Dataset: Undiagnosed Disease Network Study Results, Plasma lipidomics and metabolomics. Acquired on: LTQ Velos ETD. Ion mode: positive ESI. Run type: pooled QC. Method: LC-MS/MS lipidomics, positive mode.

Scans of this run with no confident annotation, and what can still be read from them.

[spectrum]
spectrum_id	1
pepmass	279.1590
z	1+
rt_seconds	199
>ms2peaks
- 149.0233	999 = C8H5O3+
Call: C16H23O4+; most likely C16H22O4 as [M+H]+. No structure assigned. Class: Benzene and substituted derivatives. (p = 0.90).
Ranked candidates for C16H22O4 [M+H]+: Dibutyl phthalate, CCCCOC(=O)c1ccccc1C(=O)OCCCC: 0.29; Diisobutyl phthalate, CC(C)COC(=O)c1ccccc1C(=O)OCC(C)C: 0.07; Octyl hydrogen phthalate, CCCCCCCCOC(=O)c1ccccc1C(=O)O: 0.06; none of these: 0.58

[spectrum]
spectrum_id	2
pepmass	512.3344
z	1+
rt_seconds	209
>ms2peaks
- 104.1068	286 = C5H14NO+
- 184.0732	999 = C5H15NO4P+
- 494.3243	90 = C24H49NO7P+ (loss of H2O)
- 512.3343	284 = C24H51NO8P+ precursor
Call: Tentatively the lipid LPC 16:0;O (C24H50NO8P, [M+H]+). (p = 0.99)

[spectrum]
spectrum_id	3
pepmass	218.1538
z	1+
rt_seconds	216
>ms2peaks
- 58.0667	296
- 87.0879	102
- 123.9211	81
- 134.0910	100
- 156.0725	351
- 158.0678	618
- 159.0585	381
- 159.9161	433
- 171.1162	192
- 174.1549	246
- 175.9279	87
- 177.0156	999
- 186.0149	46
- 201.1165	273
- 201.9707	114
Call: Best ion formula, uncertain: C14H20NO+. A better scan would help confirm this. Some main peaks are unassigned, so the spectrum may be mixed.

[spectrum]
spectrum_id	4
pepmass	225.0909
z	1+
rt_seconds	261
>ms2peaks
- 105.0333	56 = C7H5O+
- 165.0699	229 = C13H9+ (loss of C2H4O2)
- 197.0962	999 = C14H13O+ (loss of CO)
- 225.0912	603 = C15H13O2+ precursor
Call: [M+H-H2O]+ of C15H14O3; best candidate, uncertain: methyl 2-hydroxy-2,2-diphenylacetate, COC(=O)C(O)(c1ccccc1)c1ccccc1. (p = 0.69).
Ranked candidates for C15H14O3 [M+H-H2O]+: methyl 2-hydroxy-2,2-diphenylacetate, COC(=O)C(O)(c1ccccc1)c1ccccc1: 0.69; none of these: 0.31

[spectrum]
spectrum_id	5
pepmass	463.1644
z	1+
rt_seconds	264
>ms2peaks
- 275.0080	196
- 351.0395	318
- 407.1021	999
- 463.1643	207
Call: Precursor loses C4H8 to 407.1021. Candidate ion formulas, none certain: C20H33O8P2+ (100% of fragment height). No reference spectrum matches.

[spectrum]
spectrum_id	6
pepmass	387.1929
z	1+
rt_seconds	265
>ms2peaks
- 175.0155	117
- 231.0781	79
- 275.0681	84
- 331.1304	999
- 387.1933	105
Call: Precursor loses C4H8 to 331.1304. Candidate ion formulas, none certain: C19H32O6P+ (100% of fragment height). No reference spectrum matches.

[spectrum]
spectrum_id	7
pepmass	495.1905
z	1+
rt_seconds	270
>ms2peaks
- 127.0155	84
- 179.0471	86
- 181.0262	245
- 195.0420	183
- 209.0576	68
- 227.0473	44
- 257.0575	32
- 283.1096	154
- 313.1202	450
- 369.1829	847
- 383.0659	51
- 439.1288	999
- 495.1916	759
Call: Precursor loses C4H8 to 439.1288. Candidate ion formulas, none certain: C21H37O9P2+ (100% of fragment height). Top candidate: [M+H]+ of C21H36O9P2. Assuming C21H37O9P2+: fragments: 439.1288 C17H29O9P2+, 383.0659 C13H21O9P2+, 369.1829 C19H30O5P+, 313.1202 C15H22O5P+, 283.1096 C14H20O4P+, 227.0473 C10H12O4P+, 209.0576 C7H14O5P+, 195.0420 C6H12O5P+, 181.0262 C5H10O5P+, 179.0471 C6H12O4P+, 127.0155 C2H8O4P+. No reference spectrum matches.

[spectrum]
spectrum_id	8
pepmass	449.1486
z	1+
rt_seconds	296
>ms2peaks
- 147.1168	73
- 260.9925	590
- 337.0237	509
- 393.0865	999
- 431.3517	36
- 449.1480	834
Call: Precursor loses C4H8 to 393.0865. By mass alone: 147.1168 C11H15+. Candidate ion formulas, none certain: C19H31O8P2+ (87% of fragment height); C24H27NaO5P+ (87% of fragment height). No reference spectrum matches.

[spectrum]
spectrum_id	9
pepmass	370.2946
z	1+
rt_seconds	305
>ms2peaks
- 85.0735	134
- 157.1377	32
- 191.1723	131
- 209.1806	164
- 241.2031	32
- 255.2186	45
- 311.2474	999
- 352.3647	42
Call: Best ion formula, uncertain: C21H40NO4+. A better scan would help confirm this.

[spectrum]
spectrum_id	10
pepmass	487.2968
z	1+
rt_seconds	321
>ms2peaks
- 319.1090	166 = C17H20O4P+
- 375.1718	999 = C21H28O4P+
- 431.2340	140 = C25H36O4P+ (loss of C4H8)
Call: [M+H]+ of C29H43O4P; best candidate, uncertain: CC(C)(C)c1cc2c(c(C(C)(C)C)c1)OP(=O)(O)Oc1c(cc(C(C)(C)C)cc1C(C)(C)C)C2. Class: Organic phosphoric acids and derivatives. (p = 0.53).
Ranked candidates for C29H43O4P [M+H]+: CC(C)(C)c1cc2c(c(C(C)(C)C)c1)OP(=O)(O)Oc1c(cc(C(C)(C)C)cc1C(C)(C)C)C2: 0.53; CC(C)(C)c1ccc2c(C(C)(C)C)c1Cc1c(C(C)(C)C)ccc(c1C(C)(C)C)OP(=O)(O)O2: 0.04; COP1(=O)Oc2c(cc(C(C)(C)C)cc2C(C)(C)C)-c2cc(C(C)(C)C)cc(C(C)(C)C)c2O1: 0.04; CC(C)(C)c1cc2c(c(C(C)(C)C)c1)Cc1c(cc(C(C)(C)C)cc1C(C)(C)C)OP(=O)(O)O2: 0.04; none of these: 0.35

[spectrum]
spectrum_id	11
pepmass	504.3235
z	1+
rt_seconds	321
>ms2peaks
- 217.0987	356 = C10H18O3P+
- 218.1024	154
- 319.1067	74
- 353.1895	47
- 354.1910	88
- 375.1719	999 = C21H28O4P+
- 431.2341	627 = C25H36O4P+ (loss of C4H11N)
- 447.1692	155
- 448.1732	295
- 487.2972	232 = C29H44O4P+ (loss of NH3)
Call: Best ion formula, uncertain: C29H47NO4P+. This ion alone may not settle the call. (p = 0.86)

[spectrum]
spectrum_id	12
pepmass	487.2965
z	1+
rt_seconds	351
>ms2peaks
- 319.1091	193 = C17H20O4P+
- 375.1719	999 = C21H28O4P+
- 431.2343	144 = C25H36O4P+ (loss of C4H8)
Call: [M+H]+ of C29H43O4P; best candidate, uncertain: CC(C)(C)c1cc2c(c(C(C)(C)C)c1)OP(=O)(O)Oc1c(cc(C(C)(C)C)cc1C(C)(C)C)C2. Class: Organic phosphoric acids and derivatives. (p = 0.54).
Ranked candidates for C29H43O4P [M+H]+: CC(C)(C)c1cc2c(c(C(C)(C)C)c1)OP(=O)(O)Oc1c(cc(C(C)(C)C)cc1C(C)(C)C)C2: 0.54; CC(C)(C)c1ccc2c(C(C)(C)C)c1Cc1c(C(C)(C)C)ccc(c1C(C)(C)C)OP(=O)(O)O2: 0.04; COP1(=O)Oc2c(cc(C(C)(C)C)cc2C(C)(C)C)-c2cc(C(C)(C)C)cc(C(C)(C)C)c2O1: 0.04; CC(C)(C)c1cc2c(c(C(C)(C)C)c1)Cc1c(cc(C(C)(C)C)cc1C(C)(C)C)OP(=O)(O)O2: 0.04; none of these: 0.34

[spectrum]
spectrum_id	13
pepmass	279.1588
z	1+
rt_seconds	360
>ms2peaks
- 149.0233	999 = C8H5O3+
Call: C16H23O4+; most likely C16H22O4 as [M+H]+. No structure assigned. Class: Benzene and substituted derivatives. (p = 0.88).
Ranked candidates for C16H22O4 [M+H]+: Dibutyl phthalate, CCCCOC(=O)c1ccccc1C(=O)OCCCC: 0.29; Diisobutyl phthalate, CC(C)COC(=O)c1ccccc1C(=O)OCC(C)C: 0.09; Octyl hydrogen phthalate, CCCCCCCCOC(=O)c1ccccc1C(=O)O: 0.06; none of these: 0.56

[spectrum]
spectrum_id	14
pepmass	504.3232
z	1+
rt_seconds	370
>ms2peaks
- 319.1094	61 = C17H20O4P+
- 375.1719	999 = C21H28O4P+
- 431.2343	690 = C25H36O4P+ (loss of C4H11N)
- 487.2969	204 = C29H44O4P+ (loss of NH3)
Call: Best ion formula, uncertain: C29H47NO4P+. (p = 0.59).
Ranked candidates for C29H43O4P [M+NH4]+: CC(C)(C)c1cc2c(c(C(C)(C)C)c1)OP(=O)(O)Oc1c(cc(C(C)(C)C)cc1C(C)(C)C)C2: 0.47; none of these: 0.53

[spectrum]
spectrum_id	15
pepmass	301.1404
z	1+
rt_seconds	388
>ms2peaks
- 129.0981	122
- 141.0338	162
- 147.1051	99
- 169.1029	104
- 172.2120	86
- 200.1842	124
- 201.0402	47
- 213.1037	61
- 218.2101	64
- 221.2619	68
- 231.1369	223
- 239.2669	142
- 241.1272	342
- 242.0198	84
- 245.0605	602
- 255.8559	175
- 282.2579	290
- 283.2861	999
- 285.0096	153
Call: Composition C16H22NaO4+; not identified further. This ion alone may not settle the call.

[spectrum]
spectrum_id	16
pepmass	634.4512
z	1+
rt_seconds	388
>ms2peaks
- 121.0648	220 = C8H9O+
- 131.0703	72 = C6H11O3+
- 133.0859	999 = C6H13O3+
- 147.0805	140 = C10H11O+
- 149.0961	60 = C10H13O+
- 163.1119	47 = C11H15O+
- 165.0911	275 = C10H13O2+
- 175.0963	35
- 177.1122	255 = C8H17O4+
- 191.1067	50 = C12H15O2+
- 193.1223	33
- 209.1173	108 = C12H17O3+
- 211.1331	33
- 221.1387	32
- 247.2058	559 = C17H27O+
- 273.2215	74 = C19H29O+
- 289.2520	33
- 291.2320	838 = C19H31O2+
- 335.2581	53 = C21H35O3+
Call: [M+NH4]+ of C33H60O10; best candidate, uncertain: Nonoxynol-9, CCCCCCCCCc1ccc(OCCOCCOCCOCCOCCOCCOCCOCCOCCO)cc1. Class: Phenol ethers. (p = 0.52).
Ranked candidates for C33H60O10 [M+NH4]+: Nonoxynol-9, CCCCCCCCCc1ccc(OCCOCCOCCOCCOCCOCCOCCOCCOCCO)cc1: 0.52; CCC(C)CCC(CC)c1ccc(OCCOCCOCCOCCOCCOCCOCCOCCOCCO)cc1: 0.07; CCC(C)CC(C)(CC)c1ccc(OCCOCCOCCOCCOCCOCCOCCOCCOCCO)cc1: 0.06; CCCCCCC(C)(C)c1ccc(OCCOCCOCCOCCOCCOCCOCCOCCOCCO)cc1: 0.05; none of these: 0.30

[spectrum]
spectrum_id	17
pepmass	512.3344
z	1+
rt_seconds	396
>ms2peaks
- 104.1068	746 = C5H14NO+
- 184.0735	999 = C5H15NO4P+
- 258.1104	51 = C8H21NO6P+
- 494.3249	131 = C24H49NO7P+ (loss of H2O)
- 512.3348	534 = C24H51NO8P+ precursor
Call: Tentatively the lipid LPC 16:0;O (C24H50NO8P, [M+H]+). (p = 0.97)

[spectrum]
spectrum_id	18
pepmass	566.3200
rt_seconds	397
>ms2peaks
- 104.1068	391 = C5H14NO+
- 146.9818	40 = C2H5NaO4P+
- 507.2485	999 = C25H41NaO7P+ (loss of C3H9N)
- 566.3222	151 = C28H50NNaO7P+ precursor
Call: Likely the lipid LPC 20:4 (C28H50NO7P, [M+Na]+). (p = 0.89)

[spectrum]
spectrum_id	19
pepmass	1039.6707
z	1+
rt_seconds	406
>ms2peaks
- 104.1070	587 = C5H14NO+
- 184.0737	999 = C5H15NO4P+
- 185.0773	35
- 258.1107	35
- 502.3307	178
- 503.3343	43
- 520.3412	958
- 521.3438	244
Call: Best ion formula, uncertain: C52H101N2O14P2+. Class: Glycerophospholipids. (p = 0.84)
